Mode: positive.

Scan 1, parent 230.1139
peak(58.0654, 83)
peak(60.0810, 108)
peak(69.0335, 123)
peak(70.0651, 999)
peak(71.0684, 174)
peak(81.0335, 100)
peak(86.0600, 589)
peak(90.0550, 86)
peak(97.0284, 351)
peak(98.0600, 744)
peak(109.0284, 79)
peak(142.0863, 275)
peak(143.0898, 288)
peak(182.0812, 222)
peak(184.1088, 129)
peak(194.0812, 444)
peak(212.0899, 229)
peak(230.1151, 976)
Ranked ion formulas (unconfirmed): C9H16N3O4+ (78% of fragment height). Top candidate: [M+H]+ of C9H15N3O4. Assuming C9H16N3O4+: fragments: 184.1088 C8H14N3O2+, 142.0863 C7H12NO2+, 109.0284 C6H5O2+, 98.0600 C5H8NO+, 97.0284 C5H5O2+, 90.0550 C3H8NO2+, 86.0600 C4H8NO+, 81.0335 C5H5O+, 70.0651 C4H8N+, 69.0335 C4H5O+, 60.0810 C3H10N+, 58.0654 C3H8N+. Precursor loses CH2O2 to 184.1088. RT = 65 s

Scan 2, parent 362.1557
peak(55.0545, 112) <C4H7+>
peak(70.0288, 156) <C3H4NO+>
peak(70.0652, 182) <C4H8N+>
peak(72.0808, 999) <C4H10N+>
peak(74.0236, 142) <C2H4NO2+>
peak(84.0444, 220) <C4H6NO+>
peak(84.0807, 290) <C5H10N+>
peak(86.0964, 821) <C5H12N+>
peak(88.0392, 163) <C3H6NO2+>
peak(97.0283, 117) <C5H5O2+>
peak(102.0551, 126) <C4H8NO2+>
peak(136.0618, 913)
peak(148.0604, 249) <C5H10NO4+>
peak(187.1076, 565) <C8H15N2O3+>
peak(201.1235, 212) <C9H17N2O3+>
peak(215.1025, 238) <C9H15N2O4+>
peak(229.1178, 155) <C10H17N2O4+>
peak(249.0713, 125) <C8H13N2O7+>
Tentative composition C14H24N3O8+. Another ion of the same compound would help confirm this. Confidence 0.67. RT = 66 s

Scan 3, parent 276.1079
peak(70.0651, 194) <C4H8N+>
peak(84.0443, 110) <C4H6NO+>
peak(84.0805, 80) <C5H10N+>
peak(96.0444, 229) <C5H6NO+>
peak(97.0285, 55) <C5H5O2+>
peak(98.0600, 119) <C5H8NO+>
peak(101.0233, 55) <C4H5O3+>
peak(113.0708, 66)
peak(114.0546, 73) <C5H8NO2+>
peak(126.0552, 163) <C6H8NO2+>
peak(138.0549, 999) <C7H8NO2+>
peak(144.0655, 269) <C6H10NO3+>
peak(159.0763, 53)
peak(168.0653, 206) <C8H10NO3+>
peak(186.0763, 142) <C8H12NO4+ (C3H6O3 lost)>
peak(241.0819, 54)
peak(259.0915, 83)
peak(276.1053, 74) <C11H18NO7+ (precursor)>
Likely N-Acetylmuramic Acid, CC(=O)NC1C(O)OC(CO)C(O)C1OC(C)C(=O)O (C11H19NO8, [M+H-H2O]+). Confidence 0.74. RT = 93 s.
Ranked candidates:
  N-Acetylmuramic Acid, CC(=O)NC1C(O)OC(CO)C(O)C1OC(C)C(=O)O as [M+H-H2O]+ (0.74)
  CC(O)=NC1C2OCC(O2)C(O)C1OC(C)C(=O)O as [M+H]+ (0.13)
  other (0.13)

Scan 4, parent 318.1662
peak(70.0288, 182) <C3H4NO+>
peak(70.0652, 133) <C4H8N+>
peak(72.0807, 676) <C4H10N+>
peak(84.0809, 379) <C5H10N+>
peak(86.0601, 136) <C4H8NO+>
peak(86.0964, 773) <C5H12N+>
peak(88.0394, 265) <C3H6NO2+>
peak(102.0551, 391) <C4H8NO2+>
peak(114.0548, 113) <C5H8NO2+>
peak(118.0862, 159) <C5H12NO2+>
peak(128.0705, 356) <C6H10NO2+>
peak(142.0864, 176) <C7H12NO2+>
peak(156.1021, 213) <C8H14NO2+>
peak(173.0918, 731) <C7H13N2O3+>
peak(198.0865, 126) <C8H12N3O3+>
peak(201.0870, 404) <C8H13N2O4+>
peak(201.1236, 999) <C9H17N2O3+>
peak(229.1184, 245) <C10H17N2O4+ (C3H7NO2 lost)>
Ion C13H24N3O6+, likely [M+H]+ of C13H23N3O6; structure open. A better scan would help confirm this. Confidence 0.92. RT = 139 s

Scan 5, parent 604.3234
peak(70.0651, 398) <C4H8N+>
peak(72.0808, 188) <C4H10N+>
peak(81.0334, 107) <C5H5O+>
peak(84.0445, 95) <C4H6NO+>
peak(84.0808, 409) <C5H10N+>
peak(86.0964, 356) <C5H12N+>
peak(107.0491, 668) <C7H7O+>
peak(116.0707, 87) <C5H10NO2+>
peak(149.0599, 85) <C9H9O2+>
peak(150.0914, 508) <C9H12NO+>
peak(162.0914, 120) <C10H12NO+>
peak(180.1017, 294) <C10H14NO2+>
peak(198.1120, 92) <C10H16NO3+>
peak(206.1175, 999) <C12H16NO2+>
peak(520.2795, 293) <C30H38N3O5+ (CH8O4 lost)>
peak(550.2924, 258) <C31H40N3O6+ (3 H2O lost)>
peak(586.3156, 194)
peak(604.3242, 349) <C31H46N3O9+ (precursor)>
Tentative composition C31H46N3O9+. Confidence 0.59. RT = 224 s.
Ranked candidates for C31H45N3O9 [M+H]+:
  O=C(CCc1ccc(O)cc1)NCCCN(CCCCNCC(=O)C(O)C(O)C(O)CO)C(=O)CCc1ccc(O)cc1 (in silico) (0.14)
  other (0.86)

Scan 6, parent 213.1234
peak(70.0652, 999) <C4H8N+>
peak(88.0756, 29)
peak(105.0700, 29)
peak(116.0707, 155) <C5H10NO2+ (C5H7NO lost)>
peak(185.0710, 38)
peak(195.0914, 27)
peak(213.1230, 259) <C10H17N2O3+ (precursor)>
[M+H]+ of C10H16N2O3; a weak lead is Pro-Pro, O=C(O)C1CCCN1C(=O)C1CCCN1 or something close to it. Confidence 0.57. RT = 230 s.
Ranked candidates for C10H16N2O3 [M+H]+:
  Pro-Pro, O=C(O)C1CCCN1C(=O)C1CCCN1 (0.57)
  other (0.43)

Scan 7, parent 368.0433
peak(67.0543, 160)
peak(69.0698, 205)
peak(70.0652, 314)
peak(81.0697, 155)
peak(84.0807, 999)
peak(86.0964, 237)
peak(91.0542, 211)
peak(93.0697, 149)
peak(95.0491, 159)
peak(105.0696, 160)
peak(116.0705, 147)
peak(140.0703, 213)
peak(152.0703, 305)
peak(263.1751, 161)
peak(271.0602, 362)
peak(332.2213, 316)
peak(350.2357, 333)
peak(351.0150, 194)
Composition C15H14NO8S+; not identified further. A better scan would help confirm this. RT = 269 s

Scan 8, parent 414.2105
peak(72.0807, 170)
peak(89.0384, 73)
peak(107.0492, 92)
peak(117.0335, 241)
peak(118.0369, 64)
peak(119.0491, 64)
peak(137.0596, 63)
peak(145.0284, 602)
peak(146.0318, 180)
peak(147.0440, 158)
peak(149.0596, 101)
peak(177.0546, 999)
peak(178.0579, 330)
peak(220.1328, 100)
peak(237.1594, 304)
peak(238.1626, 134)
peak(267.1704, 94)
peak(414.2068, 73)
Ion C23H29N2O5+, likely [M+H]+ of C23H28N2O5; structure open. The selected precursor is its M+1 isotope peak. Confidence 0.82. RT = 273 s

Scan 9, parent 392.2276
peak(57.0700, 95) <C4H9+>
peak(70.0652, 98)
peak(79.0542, 335) <C6H7+>
peak(83.0491, 92) <C5H7O+>
peak(85.0283, 292) <C4H5O2+>
peak(86.0963, 143)
peak(93.0699, 323) <C7H9+>
peak(107.0492, 100) <C7H7O+>
peak(107.0854, 115) <C8H11+>
peak(125.0596, 178) <C7H9O2+>
peak(133.1011, 137) <C10H13+>
peak(135.1167, 999) <C10H15+>
peak(139.0756, 121) <C8H11O2+>
peak(149.1322, 90) <C11H17+>
peak(177.1270, 162) <C12H17O+>
peak(195.1379, 938) <C12H19O2+>
peak(271.0597, 405)
peak(351.0166, 143)
Likely CCC=CCC1C(CC(=O)O)CCC1OC1OC(CO)C(O)C(O)C1O or a close isomer (C18H30O8, [M+NH4]+). Confidence 0.71. RT = 273 s.
Ranked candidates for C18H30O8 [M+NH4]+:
  CCC=CCC1C(CC(=O)O)CCC1OC1OC(CO)C(O)C(O)C1O (0.35)
  CCC=CCC1CCC(OC2OC(CO)C(O)C(O)C2O)C1CC(=O)O (0.06)
  other (0.59)

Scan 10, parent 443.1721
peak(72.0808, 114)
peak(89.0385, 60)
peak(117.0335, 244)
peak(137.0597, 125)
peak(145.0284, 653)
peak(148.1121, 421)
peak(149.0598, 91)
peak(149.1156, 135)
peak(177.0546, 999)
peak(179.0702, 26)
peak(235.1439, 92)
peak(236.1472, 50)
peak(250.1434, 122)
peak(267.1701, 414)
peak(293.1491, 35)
Small ions: 148.1121 C10H14N+, 89.0385 C7H5+, 72.0808 C4H10N+. RT = 279 s

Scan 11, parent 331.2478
peak(67.0542, 518) <C5H7+>
peak(69.0697, 199) <C5H9+>
peak(79.0543, 393) <C6H7+>
peak(81.0698, 558) <C6H9+>
peak(91.0542, 185) <C7H7+>
peak(93.0699, 536) <C7H9+>
peak(95.0855, 531) <C7H11+>
peak(105.0699, 249) <C8H9+>
peak(107.0855, 277) <C8H11+>
peak(109.1011, 227) <C8H13+>
peak(121.1013, 463) <C9H13+>
peak(133.1010, 202) <C10H13+>
peak(135.1164, 287) <C10H15+>
peak(270.0518, 295)
peak(277.2165, 440) <C18H29O2+ (3 H2O lost)>
peak(295.2280, 305) <C18H31O3+ (2 H2O lost)>
peak(315.0496, 999)
peak(316.0564, 206)
Ion C18H35O5+, likely [M+H]+ of C18H34O5; structure open. Confidence 0.95. RT = 316 s.
Ranked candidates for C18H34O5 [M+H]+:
  9-hydroxy-9-(4-hydroxy-5-pentyloxolan-2-yl)nonanoic acid, CCCCCC1OC(C(O)CCCCCCCC(=O)O)CC1O (0.06)
  other (0.94)

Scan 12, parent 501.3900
peak(60.0810, 156) <C3H10N+>
peak(62.0602, 336) <C2H8NO+>
peak(67.0543, 69) <C5H7+>
peak(69.0700, 71) <C5H9+>
peak(79.0542, 42) <C6H7+>
peak(81.0699, 91) <C6H9+>
peak(84.0808, 59) <C5H10N+>
peak(85.0283, 615) <C4H5O2+>
peak(93.0700, 48) <C7H9+>
peak(95.0855, 83) <C7H11+>
peak(107.0854, 49) <C8H11+>
peak(109.1014, 43) <C8H13+>
peak(144.1019, 43) <C7H14NO2+>
peak(151.0755, 87) <C9H11O2+>
peak(152.0785, 62)
peak(322.2741, 88) <C20H36NO2+>
peak(340.2829, 149) <C20H38NO3+>
peak(501.3897, 999) <C27H53N2O6+ (precursor)>
Ion C27H53N2O6+, likely [M+H]+ of C27H52N2O6; structure open. Confidence 0.78. RT = 338 s

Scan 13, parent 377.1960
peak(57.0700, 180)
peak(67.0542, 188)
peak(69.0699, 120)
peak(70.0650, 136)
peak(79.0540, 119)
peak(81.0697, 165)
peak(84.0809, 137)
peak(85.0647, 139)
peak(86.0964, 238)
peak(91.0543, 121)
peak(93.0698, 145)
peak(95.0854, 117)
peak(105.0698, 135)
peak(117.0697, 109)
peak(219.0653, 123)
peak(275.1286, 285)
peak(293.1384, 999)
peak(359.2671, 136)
Small ions: 117.0697 C9H9+, 105.0698 C8H9+, 95.0854 C7H11+, 93.0698 C7H9+, 91.0543 C7H7+, 86.0964 C5H12N+, 85.0647 C5H9O+, 84.0809 C5H10N+, 81.0697 C6H9+, 79.0540 C6H7+, 70.0650 C4H8N+, 69.0699 C5H9+, 67.0542 C5H7+, 57.0700 C4H9+. Commonly read as 86.0964 (leucine or isoleucine immonium), though other structures fit. RT = 345 s

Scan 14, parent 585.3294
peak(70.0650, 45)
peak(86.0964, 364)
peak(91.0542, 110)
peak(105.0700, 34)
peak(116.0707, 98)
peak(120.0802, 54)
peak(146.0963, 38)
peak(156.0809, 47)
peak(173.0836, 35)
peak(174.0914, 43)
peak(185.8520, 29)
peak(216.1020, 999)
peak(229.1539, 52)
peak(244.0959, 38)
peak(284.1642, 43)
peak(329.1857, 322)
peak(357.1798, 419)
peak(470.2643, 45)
Small ions: 120.0802 C8H10N+, 116.0707 C5H10NO2+, 91.0542 C7H7+, 86.0964 C5H12N+. Commonly read as 86.0964 (leucine or isoleucine immonium), though other structures fit. RT = 354 s

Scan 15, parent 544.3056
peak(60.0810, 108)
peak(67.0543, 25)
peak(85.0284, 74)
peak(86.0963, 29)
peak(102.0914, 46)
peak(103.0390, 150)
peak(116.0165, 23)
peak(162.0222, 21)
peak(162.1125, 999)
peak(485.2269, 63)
Ranked ion formulas (unconfirmed): C34H42NO5+ (79% of fragment height). Small ions: 162.1125 C7H16NO3+, 103.0390 C4H7O3+, 85.0284 C4H5O2+, 60.0810 C3H10N+. RT = 356 s

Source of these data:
Organism or sample type: Mus musculus
Instrument: Q Exactive
Study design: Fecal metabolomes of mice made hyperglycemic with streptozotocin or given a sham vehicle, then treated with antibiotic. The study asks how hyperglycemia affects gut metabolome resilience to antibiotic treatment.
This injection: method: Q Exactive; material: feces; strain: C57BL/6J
Dataset: Hyperglycemic Gut Antibiotic Resilience
Keywords: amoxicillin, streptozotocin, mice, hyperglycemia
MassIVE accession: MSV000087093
